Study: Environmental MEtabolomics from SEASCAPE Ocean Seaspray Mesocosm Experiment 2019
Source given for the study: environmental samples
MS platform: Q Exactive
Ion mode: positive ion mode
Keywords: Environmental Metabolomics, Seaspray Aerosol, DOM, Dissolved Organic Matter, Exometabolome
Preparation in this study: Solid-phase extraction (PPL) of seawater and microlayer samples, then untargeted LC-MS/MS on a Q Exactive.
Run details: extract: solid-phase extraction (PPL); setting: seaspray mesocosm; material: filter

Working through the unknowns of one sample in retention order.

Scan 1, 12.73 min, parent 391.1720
71.0851/113[C5H11+] 149.0229/2487[C8H5O3+] 167.0333/98 305.0980/236[C14H18NaO6+]
373.2186/128 391.1715/10000[precursor]
Annotation: Best ion formula, uncertain: C19H28NaO7+. Estimated probability 0.52.

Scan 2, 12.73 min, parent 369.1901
149.0229/3635[C8H5O3+] 164.1055/562 167.0337/1365[C8H7O4+] 189.0544/2184[C11H9O3+]
203.1513/301 207.0650/1842[C11H11O4+] 253.1064/10000[C13H17O5+] 293.1376/9111[C16H21O5+]
327.0774/5303
Annotation: C19H29O7+; most likely C19H28O7 as [M+H]+. No structure assigned. Estimated probability 0.83.

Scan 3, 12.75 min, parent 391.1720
71.0849/177 141.0160/176 149.0229/5522[C8H5O3+] 167.0324/262[C8H7O4+]
199.7772/179 252.0771/168 305.0960/246 368.1567/173
391.1713/10000[precursor]
Annotation: Best ion formula, uncertain: C19H28NaO7+. Estimated probability 0.52.

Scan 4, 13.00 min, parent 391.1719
71.0852/60 149.0230/1555[C8H5O3+] 167.0327/56 189.0535/115[C11H9O3+]
207.0644/54 305.0990/344[C14H18NaO6+] 391.1718/10000[precursor]
Annotation: Best ion formula, uncertain: C19H28NaO7+. Estimated probability 0.52.

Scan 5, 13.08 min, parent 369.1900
149.0228/4121[C8H5O3+] 167.0334/948[C8H7O4+] 189.0540/2146[C11H9O3+] 207.0645/1721[C11H11O4+]
253.1063/9985[C13H17O5+] 293.1375/10000[C16H21O5+] 327.0768/538
Annotation: C19H29O7+; most likely C19H28O7 as [M+H]+. No structure assigned. Estimated probability 0.84.

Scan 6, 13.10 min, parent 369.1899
149.0229/4231[C8H5O3+] 167.0334/972[C8H7O4+] 189.0541/2246[C11H9O3+] 207.0647/1812[C11H11O4+]
235.0957/321 253.1065/10000[C13H17O5+] 293.1376/9976[C16H21O5+] 327.0771/670
Annotation: C19H29O7+; most likely C19H28O7 as [M+H]+. No structure assigned. Estimated probability 0.84.

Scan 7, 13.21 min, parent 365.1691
141.0880/522[C6H14NaO2+] 146.9815/8545[C2H5NaO4P+] 164.9921/2258[C2H7NaO5P+] 203.0440/789[C6H13NaO4P+]
207.0650/701 221.0544/975[C6H15NaO5P+] 247.0701/2524[C8H17NaO5P+] 265.0806/10000[C8H19NaO6P+]
321.1427/977[C12H27NaO6P+] 365.1687/6826[precursor]
Annotation: Likely bis(2-butoxyethyl) 2-hydroxyethyl phosphate, CCCCOCCOP(=O)(OCCO)OCCOCCCC (C14H31O7P, [M+Na]+). Estimated probability 0.74.
Candidates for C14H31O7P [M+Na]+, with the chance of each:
- bis(2-butoxyethyl) 2-hydroxyethyl phosphate, CCCCOCCOP(=O)(OCCO)OCCOCCCC 74%
- none of these 26%

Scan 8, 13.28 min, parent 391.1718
71.0853/166 139.0730/237[C6H12NaO2+] 149.0229/5391[C8H5O3+] 159.0647/383[C7H11O4+]
167.0334/193 275.0898/210 305.0973/464 391.1714/10000[precursor]
Annotation: Best ion formula, uncertain: C19H28NaO7+. Estimated probability 0.52.

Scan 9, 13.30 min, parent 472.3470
59.0487/2054[C3H7O+] 73.0644/641[C4H9O+] 83.0486/3464[C5H7O+] 101.0591/10000[C5H9O2+]
115.0748/1197[C6H11O2+] 117.0540/1057[C5H9O3+] 117.0904/1276[C6H13O2+] 141.0904/1571[C8H13O2+]
159.1010/4932[C8H15O3+] 217.1427/1448[C11H21O4+]
Annotation: Best ion formula, uncertain: C22H50NO9+. Estimated probability 0.53.

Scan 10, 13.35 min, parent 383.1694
59.0487/1766[C3H7O+] 79.0534/799[C6H7+] 101.0594/1211[C5H9O2+] 149.0227/6587[C8H5O3+]
167.0334/10000[C8H7O4+] 185.0438/1110[C8H9O5+] 207.0646/1534[C11H11O4+] 253.1061/4995[C13H17O5+]
255.0813/698 293.1372/1990[C16H21O5+]
Annotation: C19H27O8+; most likely C19H26O8 as [M+H]+. No structure assigned. Estimated probability 0.73.

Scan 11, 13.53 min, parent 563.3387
273.1663/88[C12H26NaO5+] 331.2071/117 371.2034/273[C17H32NaO7+] 389.2517/131[C20H37O7+]
429.2451/216[C20H38NaO8+] 447.2921/238[C21H44NaO8+] 487.2809/86 505.3336/1907[C24H50NaO9+]
506.3363/420 563.3387/10000[precursor]
Annotation: C26H52NaO11+; most likely C26H52O11 as [M+Na]+. No structure assigned. Estimated probability 0.81.
Candidates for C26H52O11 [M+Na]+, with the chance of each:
- CC(O)COC(C)COC(C)COC(C)COC(C)COC(C)COC(C)COC(C)COCC(=O)O (in silico) 9%
- CC(CO)OCC(C)OCC(C)OCC(C)OCC(C)OCC(C)OCC(C)OCC(C)OCC(=O)O (in silico) 6%
- none of these 85%

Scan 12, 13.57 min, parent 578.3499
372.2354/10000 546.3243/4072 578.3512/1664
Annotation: Formula candidates: C32H52NO6S+ 0.16. Mass differences fit CH4O to 546.3243.

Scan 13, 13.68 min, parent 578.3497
372.2349/10000[C17H35NNaO6+] 373.2388/1676 546.3237/2656[C25H49NNaO10+] 547.3268/695
578.3497/1158[precursor]
Annotation: Best ion formula, uncertain: C26H53NNaO11+. Another ion of the same compound would help confirm this. Estimated probability 0.57.

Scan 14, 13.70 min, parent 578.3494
372.2348/10000[C17H35NNaO6+] 373.2389/1586 546.3234/2683[C25H49NNaO10+] 547.3265/668
578.3498/1199[precursor]
Annotation: Best ion formula, uncertain: C26H53NNaO11+. Another ion of the same compound would help confirm this. Estimated probability 0.55.

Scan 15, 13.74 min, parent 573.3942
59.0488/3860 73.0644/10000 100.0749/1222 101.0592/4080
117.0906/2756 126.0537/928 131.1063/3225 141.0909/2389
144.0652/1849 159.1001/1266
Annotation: Small ions: 144.0652 C6H10NO3+, 141.0909 C8H13O2+, 131.1063 C7H15O2+, 117.0906 C6H13O2+, 101.0592 C5H9O2+, 100.0749 C5H10NO+, 73.0644 C4H9O+, 59.0488 C3H7O+.

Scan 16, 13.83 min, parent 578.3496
372.2349/10000[C17H35NNaO6+] 373.2244/1642 374.2223/304 546.3234/2175[C25H49NNaO10+]
547.3268/586 578.3498/1028[precursor]
Annotation: Best ion formula, uncertain: C26H53NNaO11+. Another ion of the same compound would help confirm this. Estimated probability 0.72.

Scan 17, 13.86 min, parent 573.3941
59.0489/2478[C3H7O+] 73.0644/10000[C4H9O+] 101.0592/2732[C5H9O2+] 131.1060/2031[C7H15O2+]
144.0651/1742[C6H10NO3+] 228.1205/1807 367.2199/2532 368.2228/3423
381.2356/2146 382.2404/2659
Annotation: Best ion formula, uncertain: C26H57N2O11+. Another ion of the same compound would help confirm this. Estimated probability 0.61.

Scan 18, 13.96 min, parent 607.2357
149.0229/6924[C8H5O3+] 189.0542/4478[C11H9O3+] 193.0490/6533[C10H9O4+] 227.0520/3923[C8H12NaO6+]
255.0841/10000[C10H16NaO6+] 295.1169/7485[C15H19O6+] 353.1562/1667[C16H26NaO7+] 375.1402/3440[C18H24NaO7+]
393.1511/2622[C18H26NaO8+] 491.1516/3242[C22H28NaO11+]
Annotation: C28H40NaO13+; most likely C28H40O13 as [M+Na]+. No structure assigned. Estimated probability 0.71.

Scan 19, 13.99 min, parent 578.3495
372.2345/5117[C17H35NNaO6+] 373.2185/10000[C17H34NaO7+] 546.3224/1246[C25H49NNaO10+] 578.3501/728[precursor]
Annotation: Best ion formula, uncertain: C26H53NNaO11+. Another ion of the same compound would help confirm this. Estimated probability 0.53.

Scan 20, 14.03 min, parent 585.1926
149.0230/10000[C8H5O3+] 189.0546/2900[C11H9O3+] 193.0492/3838[C10H9O4+] 207.0648/8047[C11H11O4+]
265.1059/1055[C14H17O5+] 277.0674/5444[C12H14NaO6+] 323.1482/7134[C17H23O6+] 375.1403/3809[C18H24NaO7+]
469.1118/1425 585.1934/5029[precursor]
Annotation: Best ion formula, uncertain: C28H34NaO12+. Estimated probability 0.65.

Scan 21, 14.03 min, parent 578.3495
372.2347/4504[C17H35NNaO6+] 373.2188/10000[C17H34NaO7+] 546.3220/1261[C25H49NNaO10+] 578.3516/810[precursor]
Annotation: Best ion formula, uncertain: C26H53NNaO11+. Another ion of the same compound would help confirm this. Estimated probability 0.51.

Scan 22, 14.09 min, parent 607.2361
149.0229/10000[C8H5O3+] 193.0490/7524[C10H9O4+] 227.0520/5347[C8H12NaO6+] 281.1014/4170[C14H17O6+]
325.1248/4441[C14H22NaO7+] 341.0647/4470 359.0751/2130 385.0908/5962
429.1167/5479 473.1426/2391
Annotation: Best ion formula, uncertain: C28H40NaO13+. This scan alone may not settle the call. Estimated probability 0.65.

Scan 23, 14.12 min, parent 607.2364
149.0232/10000[C8H5O3+] 189.0544/2578[C11H9O3+] 193.0493/7754[C10H9O4+] 227.0524/4854[C8H12NaO6+]
281.1017/4099[C14H17O6+] 295.1173/2600[C15H19O6+] 325.1254/2944[C14H22NaO7+] 341.0653/4146
385.0914/5220 429.1176/4548
Annotation: Best ion formula, uncertain: C28H40NaO13+. This scan alone may not settle the call. Estimated probability 0.66.

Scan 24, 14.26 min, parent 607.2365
149.0231/8745[C8H5O3+] 189.0543/5049[C11H9O3+] 193.0492/8774[C10H9O4+] 233.0803/1081[C13H13O4+]
255.0860/4673[C12H15O6+] 295.1172/10000[C15H19O6+] 341.0648/1957[C18H13O7+] 359.0768/531
385.0914/1149[C20H17O8+] 429.1181/671
Annotation: Best ion formula, uncertain: C30H39O13+. Another ion of the same compound would help confirm this. Estimated probability 0.67.

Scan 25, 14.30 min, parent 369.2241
327.0796/83 327.1772/1186[C15H28NaO6+] 328.1804/146 369.2240/10000[precursor]
Annotation: C18H34NaO6+; most likely C18H34O6 as [M+Na]+. No structure assigned. Estimated probability 0.79.

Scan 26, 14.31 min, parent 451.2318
69.0694/2524[C5H9+] 87.0799/872[C5H11O+] 149.0228/835[C8H5O3+] 175.0020/1192
193.0125/10000[C9H5O5+] 207.0645/524[C11H11O4+] 211.0231/668[C9H7O6+] 243.0642/848[C14H11O4+]
261.0747/1377[C14H13O5+] 365.1585/1866[C19H25O7+]
Annotation: Best ion formula, uncertain: C24H35O8+. Estimated probability 0.58.

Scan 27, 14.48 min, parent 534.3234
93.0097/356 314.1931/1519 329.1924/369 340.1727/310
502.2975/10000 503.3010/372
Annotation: Formula candidates: C24H49NNaO10+ 0.33. Mass differences fit CH4O to 502.2975.

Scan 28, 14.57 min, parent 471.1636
69.0694/564[C5H9+] 149.0229/10000[C8H5O3+] 189.0540/641[C11H9O3+] 193.0490/2202[C10H9O4+]
199.0745/382 217.0853/2344[C13H13O3+] 261.1110/751[C15H17O4+] 341.0644/2654[C18H13O7+]
359.0749/449[C18H15O8+] 385.0903/626[C20H17O8+]
Annotation: Best ion formula, uncertain: C25H27O9+. Another ion of the same compound would help confirm this. Estimated probability 0.81.

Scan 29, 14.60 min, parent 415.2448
55.0540/3025[C4H7+] 57.0696/2627[C4H9+] 73.0644/7983[C4H9O+] 83.0852/3206[C6H11+]
98.9838/6689[H4O4P+] 101.0958/4202[C6H13O+] 124.9996/10000[C2H6O4P+] 143.0100/9097[C2H8O5P+]
195.1489/2443 199.0729/4597[C6H16O5P+]
Annotation: C18H40O8P+; most likely C18H39O8P as [M+H]+. No structure assigned. Estimated probability 0.97.
Candidates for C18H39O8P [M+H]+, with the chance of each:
- bis(2-butoxyethyl) 2-(3-hydroxybutoxy)ethyl phosphate, CCCCOCCOP(=O)(OCCOCCCC)OCCOCCC(C)O 20%
- bis(2-butoxyethyl) 2-(4-hydroxybutoxy)ethyl phosphate, CCCCOCCOP(=O)(OCCOCCCC)OCCOCCCCO 11%
- bis(2-butoxyethyl) 2-(2-hydroxybutoxy)ethyl phosphate, CCCCOCCOP(=O)(OCCOCCCC)OCCOCC(O)CC (in silico) 3%
- bis(2-butoxyethyl) 2-(1-hydroxybutoxy)ethyl phosphate, CCCCOCCOP(=O)(OCCOCCCC)OCCOC(O)CCC 3%
- none of these 63%

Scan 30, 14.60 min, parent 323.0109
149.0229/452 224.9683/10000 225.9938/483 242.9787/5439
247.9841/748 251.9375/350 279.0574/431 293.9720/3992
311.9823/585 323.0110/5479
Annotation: Reads as inorganic or metal-containing ion. Estimated probability 0.80.

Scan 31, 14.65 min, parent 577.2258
129.0520/913[C4H10NaO3+] 149.0229/629[C8H5O3+] 227.0523/10000[C8H12NaO6+] 228.0556/554
257.0780/641[C13H14NaO4+] 325.1252/993[C14H22NaO7+] 351.1796/927[C19H27O6+] 461.1409/2404[C21H26NaO10+]
505.3335/2443 577.2247/3933[precursor]
Annotation: C27H38NaO12+; most likely C27H38O12 as [M+Na]+. No structure assigned. This scan alone may not settle the call. Estimated probability 0.83.

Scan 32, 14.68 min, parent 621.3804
331.2086/154[C15H32NaO6+] 371.2023/334[C17H32NaO7+] 389.2479/235 429.2437/348[C20H38NaO8+]
447.2929/172[C23H43O8+] 487.2878/175[C23H44NaO9+] 505.3326/245[C24H50NaO9+] 563.3761/1953
564.3824/320 621.3808/10000[precursor]
Annotation: Best ion formula, uncertain: C29H58NaO12+. Estimated probability 0.69.
Candidates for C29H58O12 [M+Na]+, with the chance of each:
- CC(O)COC(C)COC(C)COC(C)COC(C)COC(C)COC(C)COC(C)COC(C)COCC(=O)O (in silico) 9%
- CC(CO)OCC(C)OCC(C)OCC(C)OCC(C)OCC(C)OCC(C)OCC(C)OCC(C)OCC(=O)O (in silico) 5%
- none of these 86%

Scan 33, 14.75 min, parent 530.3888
59.0488/3005[C3H7O+] 73.0644/812[C4H9O+] 83.0488/3677[C5H7O+] 101.0592/10000[C5H9O2+]
115.0750/1575[C6H11O2+] 117.0543/839[C5H9O3+] 117.0906/1656[C6H13O2+] 141.0907/2822[C8H13O2+]
159.1011/4531[C8H15O3+] 217.1436/863[C11H21O4+]
Annotation: C25H56NO10+; most likely C25H52O10 as [M+NH4]+. No structure assigned. Estimated probability 0.83.

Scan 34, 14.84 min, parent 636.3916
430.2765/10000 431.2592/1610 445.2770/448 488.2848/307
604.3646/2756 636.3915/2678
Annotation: Mass differences fit CH4O to 604.3646.
